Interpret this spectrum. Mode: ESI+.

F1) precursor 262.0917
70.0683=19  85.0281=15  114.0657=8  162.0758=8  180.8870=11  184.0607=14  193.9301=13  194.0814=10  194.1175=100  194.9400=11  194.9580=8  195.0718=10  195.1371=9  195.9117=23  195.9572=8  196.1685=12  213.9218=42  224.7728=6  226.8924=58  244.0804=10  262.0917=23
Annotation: Precursor loses H2O to 244.0804. Small ions: 114.0657 C4H8N3O+, 85.0281 C4H5O2+.
